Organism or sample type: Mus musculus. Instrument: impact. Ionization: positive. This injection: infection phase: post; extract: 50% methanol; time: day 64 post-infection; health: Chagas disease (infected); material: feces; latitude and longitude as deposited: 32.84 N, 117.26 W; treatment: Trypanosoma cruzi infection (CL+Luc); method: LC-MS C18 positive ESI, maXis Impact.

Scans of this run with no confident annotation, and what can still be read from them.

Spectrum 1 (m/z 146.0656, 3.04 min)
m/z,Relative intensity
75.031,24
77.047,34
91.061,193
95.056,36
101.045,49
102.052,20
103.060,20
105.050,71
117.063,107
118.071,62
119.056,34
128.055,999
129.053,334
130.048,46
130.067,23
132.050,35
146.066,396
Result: Tentative composition C6H12NOS+. A better scan would help confirm this.

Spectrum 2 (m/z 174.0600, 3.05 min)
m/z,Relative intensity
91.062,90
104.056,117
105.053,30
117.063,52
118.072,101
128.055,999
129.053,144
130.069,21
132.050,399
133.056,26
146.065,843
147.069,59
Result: Tentative composition C7H12NO2S+. This ion alone may not settle the call.

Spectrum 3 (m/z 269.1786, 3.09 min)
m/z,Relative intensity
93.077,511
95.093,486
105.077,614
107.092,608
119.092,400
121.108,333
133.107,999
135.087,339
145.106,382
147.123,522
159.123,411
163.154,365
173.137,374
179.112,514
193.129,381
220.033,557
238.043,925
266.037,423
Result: Unassigned.

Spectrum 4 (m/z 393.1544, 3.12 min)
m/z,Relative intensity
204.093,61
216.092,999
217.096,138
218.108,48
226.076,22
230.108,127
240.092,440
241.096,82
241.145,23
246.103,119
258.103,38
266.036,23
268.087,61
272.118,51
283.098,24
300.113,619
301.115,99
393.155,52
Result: Tentatively COC(=O)NC(C(=O)OC)C(O)Cc1c(C)nc2n(C)c3nc[nH]c3c(=O)n12 (C16H20N6O6, [M+H]+). Likely class: Carboxylic acids and derivatives. Estimated probability 0.66.
Peaks: 393.155 = precursor; 300.113 = C14H14N5O3+ (loss of C2H7NO3)
Structure candidates for C16H20N6O6 [M+H]+, most likely first: COC(=O)NC(C(=O)OC)C(O)Cc1c(C)nc2n(C)c3nc[nH]c3c(=O)n12 0.66; COC(=O)NC(CC(O)c1c(C)nc2n(C)c3nc[nH]c3c(=O)n12)C(=O)OC (in silico) 0.03; none of these 0.31

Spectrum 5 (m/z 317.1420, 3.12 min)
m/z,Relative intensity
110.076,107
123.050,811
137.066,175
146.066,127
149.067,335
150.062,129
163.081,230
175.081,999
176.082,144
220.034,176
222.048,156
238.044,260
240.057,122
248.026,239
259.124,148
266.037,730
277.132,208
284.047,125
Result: Tentative composition C18H21O5+. A better scan would help confirm this. Much of the strong signal is not assigned to this ion.

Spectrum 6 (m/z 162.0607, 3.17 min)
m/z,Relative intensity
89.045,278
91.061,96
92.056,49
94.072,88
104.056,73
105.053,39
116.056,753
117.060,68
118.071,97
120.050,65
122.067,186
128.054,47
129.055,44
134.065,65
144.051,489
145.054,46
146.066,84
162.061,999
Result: Tentative composition C6H12NO2S+. A better scan would help confirm this.

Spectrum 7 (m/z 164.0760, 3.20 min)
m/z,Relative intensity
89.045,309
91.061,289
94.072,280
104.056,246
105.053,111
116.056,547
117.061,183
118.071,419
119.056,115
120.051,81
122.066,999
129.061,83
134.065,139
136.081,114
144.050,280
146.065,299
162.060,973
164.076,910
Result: Tentative composition C6H14NO2S+. A better scan would help confirm this. Much of the strong signal is not assigned to this ion.

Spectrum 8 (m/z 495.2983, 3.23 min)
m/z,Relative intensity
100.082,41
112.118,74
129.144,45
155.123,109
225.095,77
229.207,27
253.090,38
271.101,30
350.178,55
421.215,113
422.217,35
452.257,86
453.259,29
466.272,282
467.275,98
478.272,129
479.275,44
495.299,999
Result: Likely formula C28H38N4O4 ([M+H]+, ion C28H39N4O4+). Likely class: Macrolactams. Estimated probability 0.77.
Peaks: 495.299 = precursor; 478.272 = C28H36N3O4+ (loss of NH3); 466.272 = C27H36N3O4+ (loss of CH3N); 452.257 = C26H34N3O4+ (loss of C2H5N); 421.215 = C25H29N2O4+ (loss of C3H10N2); 350.178 = C22H24NO3+ (loss of C6H15N3O)
Structure candidates for C28H38N4O4 [M+H]+, most likely first: O=C1CC2NCCCNCCCCN(CCCN1)C(=O)CCc1ccc(O)c(c1)Oc1ccc2cc1 (in silico) 0.17; none of these 0.83

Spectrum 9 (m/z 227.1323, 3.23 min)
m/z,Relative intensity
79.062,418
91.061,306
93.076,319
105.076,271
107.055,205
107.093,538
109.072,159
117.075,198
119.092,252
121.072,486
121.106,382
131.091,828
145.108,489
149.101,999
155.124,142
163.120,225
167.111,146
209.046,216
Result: Losses from the precursor: C2H4O2 to 167.111.

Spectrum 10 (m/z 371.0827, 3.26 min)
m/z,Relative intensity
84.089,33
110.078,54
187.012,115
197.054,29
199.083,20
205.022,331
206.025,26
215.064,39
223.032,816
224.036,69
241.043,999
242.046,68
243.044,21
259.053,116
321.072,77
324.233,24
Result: Reads as metal adduct ion. A better scan would help confirm this. Estimated probability 0.56.

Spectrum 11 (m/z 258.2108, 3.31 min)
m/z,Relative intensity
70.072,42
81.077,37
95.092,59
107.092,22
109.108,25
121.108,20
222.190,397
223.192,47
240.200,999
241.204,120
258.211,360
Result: Losses from the precursor: H2O to 240.200, 2 H2O to 222.190.

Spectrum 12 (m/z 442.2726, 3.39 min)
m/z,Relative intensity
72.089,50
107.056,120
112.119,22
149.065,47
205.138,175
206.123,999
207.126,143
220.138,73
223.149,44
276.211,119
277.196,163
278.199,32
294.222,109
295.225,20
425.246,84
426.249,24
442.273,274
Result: Tentative composition C25H36N3O4+. A better scan would help confirm this. Much of the strong signal is not assigned to this ion.

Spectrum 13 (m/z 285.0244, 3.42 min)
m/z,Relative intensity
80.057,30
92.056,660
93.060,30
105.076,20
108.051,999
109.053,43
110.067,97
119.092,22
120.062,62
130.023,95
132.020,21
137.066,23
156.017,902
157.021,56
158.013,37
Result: Tentative composition C10H10ClN4O2S+. A better scan would help confirm this. Much of the strong signal is not assigned to this ion.

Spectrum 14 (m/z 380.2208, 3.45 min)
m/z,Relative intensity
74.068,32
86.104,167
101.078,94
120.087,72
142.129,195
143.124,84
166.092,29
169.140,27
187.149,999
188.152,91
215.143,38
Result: Likely formula C19H29N3O5 ([M+H]+, ion C19H30N3O5+). Likely class: Polypeptides. Estimated probability 0.92.
Peaks: 187.149 = C14H19+ (loss of C5H11N3O5)
Structure candidates for C19H29N3O5 [M+H]+, most likely first: Thr-Leu-Phe, CC(C)CC(NC(=O)C(N)C(C)O)C(=O)NC(Cc1ccccc1)C(=O)O 0.12; Thr-Ile-Phe, CCC(C)C(NC(=O)C(N)C(C)O)C(=O)NC(Cc1ccccc1)C(=O)O 0.11; none of these 0.77

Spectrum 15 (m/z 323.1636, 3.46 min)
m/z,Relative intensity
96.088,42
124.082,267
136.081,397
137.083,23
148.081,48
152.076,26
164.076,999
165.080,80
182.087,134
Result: Tentative composition C16H23N2O5+. Much of the strong signal is not assigned to this ion.

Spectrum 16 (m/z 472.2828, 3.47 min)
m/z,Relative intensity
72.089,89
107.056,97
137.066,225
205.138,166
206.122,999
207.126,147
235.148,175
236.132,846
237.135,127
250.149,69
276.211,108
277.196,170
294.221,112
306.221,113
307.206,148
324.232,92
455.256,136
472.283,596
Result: Tentative composition C26H38N3O5+. Estimated probability 0.64.
Peaks: 472.283 = precursor; 455.256 = C26H35N2O5+ (loss of NH3); 277.196 = C21H25+ (loss of C5H13N3O5); 235.148 = C18H19+
Structure candidates for C26H37N3O5 [M+H]+, most likely first: COc1cc(CCC(=O)NCCCN(CCCCN)C(=O)CCc2ccc(O)cc2)ccc1O (in silico) 0.07; COc1cc(CCC(=O)NCCCCNCCCNC(=O)CCc2ccc(O)cc2)ccc1O (in silico) 0.03; none of these 0.90

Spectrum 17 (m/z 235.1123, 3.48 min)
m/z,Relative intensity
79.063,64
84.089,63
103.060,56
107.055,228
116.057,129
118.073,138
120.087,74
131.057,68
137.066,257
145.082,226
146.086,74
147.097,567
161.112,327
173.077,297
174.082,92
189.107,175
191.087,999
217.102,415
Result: Losses from the precursor: H2O to 217.102, CH2O2 to 189.107, C2H2O3 to 161.112. Candidate ion formulas, none certain: C9H19N2O3S+ (54% of fragment height). Top candidate: [M+H]+ of C9H18N2O3S. Under C9H19N2O3S+: fragment formulas: 217.102 C9H17N2O2S+, 191.087 C7H15N2O2S+, 189.107 C8H17N2OS+, 161.112 C7H17N2S+, 147.097 C6H15N2S+, 103.060 C5H11S+.

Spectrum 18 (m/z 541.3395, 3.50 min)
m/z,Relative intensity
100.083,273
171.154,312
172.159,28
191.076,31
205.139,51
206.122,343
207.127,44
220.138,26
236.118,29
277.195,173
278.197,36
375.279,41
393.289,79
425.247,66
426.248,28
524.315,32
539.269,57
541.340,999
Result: Tentative composition C30H45N4O5+. A better scan would help confirm this.

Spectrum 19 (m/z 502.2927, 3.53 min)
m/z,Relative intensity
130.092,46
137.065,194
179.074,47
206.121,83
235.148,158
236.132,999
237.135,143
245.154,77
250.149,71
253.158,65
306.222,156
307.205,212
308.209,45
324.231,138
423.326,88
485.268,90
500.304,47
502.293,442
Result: Tentative composition C27H40N3O6+. Estimated probability 0.60.
Peaks: 502.293 = precursor; 485.268 = C27H37N2O6+ (loss of NH3); 307.205 = C17H27N2O3+ (loss of C10H13NO3); 235.148 = C18H19+
Structure candidates for C27H39N3O6 [M+H]+, most likely first: COc1cc(CCC(=O)NCCCN(CCCCN)C(=O)CCc2ccc(O)c(OC)c2)ccc1O (in silico) 0.09; COc1cc(CCC(=O)NCCCCNCCCNC(=O)CCc2ccc(O)c(OC)c2)ccc1O (in silico) 0.04; none of these 0.87

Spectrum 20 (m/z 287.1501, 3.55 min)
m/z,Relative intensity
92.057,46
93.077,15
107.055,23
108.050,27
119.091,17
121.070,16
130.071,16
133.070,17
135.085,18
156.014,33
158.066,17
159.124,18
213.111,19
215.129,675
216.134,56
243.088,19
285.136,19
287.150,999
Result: Likely formula C12H24O6 ([M+Na]+, ion C12H24NaO6+). Likely class: Carboxylic acids and derivatives. A better scan would help confirm this. Estimated probability 0.82.
Peaks: 287.150 = precursor; 215.129 = C11H19O4+ (loss of CH5NaO2)
Structure candidates for C12H24O6 [M+Na]+, most likely first: 3-[2-[2-(2-propoxyethoxy)ethoxy]ethoxy]propanoic acid, CCCOCCOCCOCCOCCC(=O)O 0.39; none of these 0.61

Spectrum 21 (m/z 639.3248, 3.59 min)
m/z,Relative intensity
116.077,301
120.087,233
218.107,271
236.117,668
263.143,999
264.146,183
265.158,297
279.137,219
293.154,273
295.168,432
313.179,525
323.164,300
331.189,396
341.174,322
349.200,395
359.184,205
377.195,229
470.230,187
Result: Tentative composition C30H47N4O11+. Estimated probability 0.64.
Peaks: 377.195 = C16H29N2O8+
Structure candidates for C30H46N4O11 [M+H]+, most likely first: CC(C)CC(NC(=O)C(NCC(=O)C(O)C(O)C(O)CO)C(C)O)C(=O)NC(Cc1ccccc1)C(=O)N1CCCC1C(=O)O (in silico) 0.14; none of these 0.86

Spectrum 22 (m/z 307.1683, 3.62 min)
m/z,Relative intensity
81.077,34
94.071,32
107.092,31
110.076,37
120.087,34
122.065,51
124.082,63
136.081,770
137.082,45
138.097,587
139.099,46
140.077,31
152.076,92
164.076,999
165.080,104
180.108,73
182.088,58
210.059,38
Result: Composition C16H23N2O4+; not identified further. A better scan would help confirm this. Much of the strong signal is not assigned to this ion.

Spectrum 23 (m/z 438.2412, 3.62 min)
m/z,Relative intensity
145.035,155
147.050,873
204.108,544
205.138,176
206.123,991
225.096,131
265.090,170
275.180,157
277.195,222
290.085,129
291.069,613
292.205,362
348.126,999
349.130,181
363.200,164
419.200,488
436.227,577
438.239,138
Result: Tentative composition C25H32N3O4+. Much of the strong signal is not assigned to this ion.

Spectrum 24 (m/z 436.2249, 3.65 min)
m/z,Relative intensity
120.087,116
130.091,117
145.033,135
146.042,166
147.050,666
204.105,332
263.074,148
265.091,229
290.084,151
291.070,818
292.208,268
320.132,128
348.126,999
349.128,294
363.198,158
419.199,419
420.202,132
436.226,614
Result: Likely formula C25H29N3O4 ([M+H]+, ion C25H30N3O4+). Estimated probability 0.85.
Peaks: 436.226 = precursor; 419.199 = C25H27N2O4+ (loss of NH3); 363.198 = C24H27O3+ (loss of CH3N3O); 348.126 = C21H18NO4+ (loss of C4H12N2); 292.208 = C21H26N+ (loss of C4H4N2O4); 291.070 = C18H11O4+ (loss of C7H19N3); 290.084 = C18H12NO3+ (loss of C7H18N2O); 263.074 = C17H11O3+ (loss of C8H19N3O)
Structure candidates for C25H29N3O4 [M+H]+, most likely first: Cadabicine, O=C1C=Cc2ccc(O)c(c2)Oc2ccc(cc2)C=CC(=O)NCCCNCCCCN1 0.18; O=C1C=Cc2ccc(cc2)Oc2cc(ccc2O)C=CC(=O)NCCCNCCCCN1 (in silico) 0.08; none of these 0.74

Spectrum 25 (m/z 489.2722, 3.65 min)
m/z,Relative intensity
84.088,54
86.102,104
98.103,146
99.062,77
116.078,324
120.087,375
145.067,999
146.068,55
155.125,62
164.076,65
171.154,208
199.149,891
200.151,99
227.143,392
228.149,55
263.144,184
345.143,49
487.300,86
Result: Tentative composition C25H37N4O6+. Estimated probability 0.64.
Peaks: 263.144 = C19H19O+; 199.149 = C15H19+; 145.067 = C10H9O+
